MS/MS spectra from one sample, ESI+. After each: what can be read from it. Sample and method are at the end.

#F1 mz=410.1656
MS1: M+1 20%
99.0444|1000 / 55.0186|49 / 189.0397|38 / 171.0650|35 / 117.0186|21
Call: Likely formula C16H24O11 ([M+NH4]+, ion C16H28NO11+). Likely class: Saccharolipids. This scan alone may not settle the call. Retention time: 94 s. Energy setting: 35.
Peaks:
  55.0186: C3H3O+
  99.0444: C5H7O2+

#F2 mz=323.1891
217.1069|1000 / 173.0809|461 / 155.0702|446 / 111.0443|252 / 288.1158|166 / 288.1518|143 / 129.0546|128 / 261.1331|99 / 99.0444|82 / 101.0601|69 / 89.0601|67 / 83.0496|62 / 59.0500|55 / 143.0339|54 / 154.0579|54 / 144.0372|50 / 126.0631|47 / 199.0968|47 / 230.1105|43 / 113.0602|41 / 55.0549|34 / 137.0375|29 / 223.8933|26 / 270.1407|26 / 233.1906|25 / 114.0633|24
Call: Ranked ion formulas (unconfirmed): C15H31O5S+ (66% of fragment height). Low-mass fragments fit 111.0443 C6H7O2+, 101.0601 C5H9O2+, 99.0444 C5H7O2+, 89.0601 C4H9O2+, 83.0496 C5H7O+. The spectrum may be mixed. Retention time: 99 s. Energy setting: 35.

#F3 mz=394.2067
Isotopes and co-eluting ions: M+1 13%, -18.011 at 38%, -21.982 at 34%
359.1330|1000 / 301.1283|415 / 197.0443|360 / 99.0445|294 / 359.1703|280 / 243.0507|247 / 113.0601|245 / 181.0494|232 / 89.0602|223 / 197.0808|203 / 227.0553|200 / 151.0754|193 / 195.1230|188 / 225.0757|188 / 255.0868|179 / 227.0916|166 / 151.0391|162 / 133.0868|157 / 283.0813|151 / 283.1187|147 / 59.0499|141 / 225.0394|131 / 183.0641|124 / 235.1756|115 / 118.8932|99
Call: Losses from the precursor: H2O + NH3 to 359.1703. Low-mass fragments fit 133.0868 C6H13O3+, 113.0601 C6H9O2+, 99.0445 C5H7O2+, 89.0602 C4H9O2+. Retention time: 114 s. Energy setting: 35.

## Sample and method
MS platform: Q Exactive
Method: HILIC positive mode DDA
Run type: blank
Data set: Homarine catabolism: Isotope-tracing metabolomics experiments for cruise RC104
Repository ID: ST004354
